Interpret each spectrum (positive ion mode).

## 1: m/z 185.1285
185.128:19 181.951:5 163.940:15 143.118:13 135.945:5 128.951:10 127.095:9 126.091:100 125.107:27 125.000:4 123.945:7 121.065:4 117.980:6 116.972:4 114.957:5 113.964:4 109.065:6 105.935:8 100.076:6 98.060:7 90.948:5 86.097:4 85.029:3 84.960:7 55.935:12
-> C9H17N2O2+; most likely C9H16N2O2 as [M+H]+. No structure assigned. Eluted at 44 s.
Possible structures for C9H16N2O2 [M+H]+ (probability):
- 51% N-[3-(2-oxopyrrolidin-1-yl)propyl]acetamide, CC(=O)NCCCN1CCCC1=O
- 49% something else
Peak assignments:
- 98.060 = C5H8NO+ (loss of C4H9NO)
- 100.076 = C5H10NO+ (loss of C4H7NO)
- 109.065 = C7H9O+ (loss of C2H8N2O)
- 125.107 = C7H13N2+ (loss of C2H4O2)
- 126.091 = C7H12NO+ (loss of C2H5NO)
- 143.118 = C7H15N2O+ (loss of C2H2O)
- 185.128 = C9H17N2O2+ precursor

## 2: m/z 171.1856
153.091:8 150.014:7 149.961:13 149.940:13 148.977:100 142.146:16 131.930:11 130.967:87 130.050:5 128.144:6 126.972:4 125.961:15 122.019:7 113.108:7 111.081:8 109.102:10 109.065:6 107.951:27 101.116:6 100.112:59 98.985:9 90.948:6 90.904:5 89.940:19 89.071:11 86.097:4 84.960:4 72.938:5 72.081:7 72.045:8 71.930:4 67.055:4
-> Best ion formula, uncertain: C10H23N2+. This scan alone may not settle the call. Much of the strong signal is not assigned to this ion. Eluted at 43 s.

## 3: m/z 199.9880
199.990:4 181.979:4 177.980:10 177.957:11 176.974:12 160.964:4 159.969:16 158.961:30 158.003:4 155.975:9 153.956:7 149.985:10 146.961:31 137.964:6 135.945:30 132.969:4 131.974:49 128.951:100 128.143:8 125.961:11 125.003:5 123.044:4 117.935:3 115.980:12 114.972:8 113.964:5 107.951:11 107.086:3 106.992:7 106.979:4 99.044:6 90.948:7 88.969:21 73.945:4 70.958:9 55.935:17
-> Likely inorganic or metal-containing ion. Eluted at 52 s.

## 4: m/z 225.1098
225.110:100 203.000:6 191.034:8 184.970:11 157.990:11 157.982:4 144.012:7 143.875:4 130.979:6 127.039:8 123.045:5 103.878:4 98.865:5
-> The ion is C10H18NaO4+. Another ion of the same compound would help confirm this. Eluted at 45 s.

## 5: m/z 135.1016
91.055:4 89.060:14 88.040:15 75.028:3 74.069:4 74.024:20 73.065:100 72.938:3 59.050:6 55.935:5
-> [M+H]+ of C6H14O3, probably 2-(2-Ethoxyethoxy)ethanol, CCOCCOCCO. Class: Organooxygen compounds. Eluted at 49 s.
Possible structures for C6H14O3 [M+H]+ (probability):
- 82% 2-(2-Ethoxyethoxy)ethanol, CCOCCOCCO
- 18% something else
Peak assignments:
- 59.050 = C3H7O+ (loss of C3H8O2)
- 73.065 = C4H9O+ (piece *CCOCC)
- 89.060 = C4H9O2+ (loss of C2H6O)

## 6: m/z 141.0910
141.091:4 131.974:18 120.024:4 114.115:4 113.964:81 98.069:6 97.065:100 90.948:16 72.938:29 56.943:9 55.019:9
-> The ion is C8H13O2+. Much of the strong signal is not assigned to this ion. Eluted at 43 s.

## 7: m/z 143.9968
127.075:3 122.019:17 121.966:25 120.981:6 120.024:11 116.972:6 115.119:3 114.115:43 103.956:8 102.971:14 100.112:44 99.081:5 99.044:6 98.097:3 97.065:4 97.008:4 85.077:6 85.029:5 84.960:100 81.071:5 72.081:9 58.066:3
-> Likely inorganic or metal-containing ion. This scan alone may not settle the call. Eluted at 44 s.

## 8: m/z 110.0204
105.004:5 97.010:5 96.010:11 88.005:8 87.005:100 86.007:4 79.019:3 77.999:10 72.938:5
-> Probably not a sample metabolite as such: magnesium adduct ion, MgC2H4N3O+. This scan alone may not settle the call. Eluted at 47 s.

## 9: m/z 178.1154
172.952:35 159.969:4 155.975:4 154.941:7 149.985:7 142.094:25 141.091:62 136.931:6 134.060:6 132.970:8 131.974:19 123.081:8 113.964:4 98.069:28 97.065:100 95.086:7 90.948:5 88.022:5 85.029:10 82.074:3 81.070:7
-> C8H17O4+; most likely C8H16O4 as [M+H]+. No structure assigned. The selected precursor is its M+1 isotope peak. Eluted at 44 s.

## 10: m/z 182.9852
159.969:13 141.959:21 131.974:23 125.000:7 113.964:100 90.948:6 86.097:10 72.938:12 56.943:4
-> Likely inorganic or metal-containing ion. Eluted at 46 s.

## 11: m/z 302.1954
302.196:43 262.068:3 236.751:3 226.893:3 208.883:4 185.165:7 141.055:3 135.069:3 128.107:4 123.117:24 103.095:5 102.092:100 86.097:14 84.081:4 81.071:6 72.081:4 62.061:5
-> Tentatively CC1(C)CC(OC(=O)CCC(=O)O)CC(C)(C)N1CCO (C15H27NO5, [M+H]+). Eluted at 48 s.
Possible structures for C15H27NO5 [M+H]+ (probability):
- 63% CC1(C)CC(OC(=O)CCC(=O)O)CC(C)(C)N1CCO
- 5% CC1(C)CC(O)CC(C)(C)N1CCOC(=O)CCC(=O)O
- 4% CCON1C(C)(C)CC(OC(=O)CCC(=O)O)CC1(C)C
- 3% CC(O)N1C(C)(C)CC(OC(=O)CCC(=O)O)CC1(C)C
- 25% something else
Peak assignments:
- 62.061 = C2H8NO+
- 72.081 = C4H10N+
- 81.071 = C6H9+
- 84.081 = C5H10N+
- 86.097 = C5H12N+
- 102.092 = C5H12NO+
- 123.117 = C9H15+ (loss of C6H13NO5)
- 302.196 = C15H28NO5+ precursor

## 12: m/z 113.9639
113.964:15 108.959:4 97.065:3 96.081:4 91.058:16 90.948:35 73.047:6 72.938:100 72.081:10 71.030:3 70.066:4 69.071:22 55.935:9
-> Probably not a sample metabolite as such: iron adduct ion, FeC2H4NO+. Eluted at 48 s.

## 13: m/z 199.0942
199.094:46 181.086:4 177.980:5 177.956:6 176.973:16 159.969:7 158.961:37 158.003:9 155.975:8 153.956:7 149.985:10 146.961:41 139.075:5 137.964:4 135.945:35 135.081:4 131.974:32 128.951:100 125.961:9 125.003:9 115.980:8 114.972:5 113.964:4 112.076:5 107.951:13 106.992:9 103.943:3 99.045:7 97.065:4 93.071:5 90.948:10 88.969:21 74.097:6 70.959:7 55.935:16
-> The ion is C8H16NaO4+. Another ion of the same compound would help confirm this. Much of the strong signal is not assigned to this ion. Eluted at 42 s.

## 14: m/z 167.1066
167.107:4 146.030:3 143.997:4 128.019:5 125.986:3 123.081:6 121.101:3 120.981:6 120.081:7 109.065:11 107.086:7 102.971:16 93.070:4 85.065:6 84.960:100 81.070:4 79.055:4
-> C10H15O2+; most likely C10H14O2 as [M+H]+. No structure assigned. Much of the strong signal is not assigned to this ion. Eluted at 44 s.

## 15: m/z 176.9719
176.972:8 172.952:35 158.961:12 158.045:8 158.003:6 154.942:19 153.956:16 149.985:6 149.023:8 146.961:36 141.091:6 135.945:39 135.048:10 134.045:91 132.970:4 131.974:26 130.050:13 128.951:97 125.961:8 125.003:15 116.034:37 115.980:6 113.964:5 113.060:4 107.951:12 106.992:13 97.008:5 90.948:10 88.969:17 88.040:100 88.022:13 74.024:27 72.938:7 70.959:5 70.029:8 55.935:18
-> Likely inorganic or metal-containing ion. Eluted at 47 s.

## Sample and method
Source: Homo sapiens
Instrument: Q Exactive
Study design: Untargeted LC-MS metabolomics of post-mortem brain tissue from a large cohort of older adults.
Material: brain tissue
Project: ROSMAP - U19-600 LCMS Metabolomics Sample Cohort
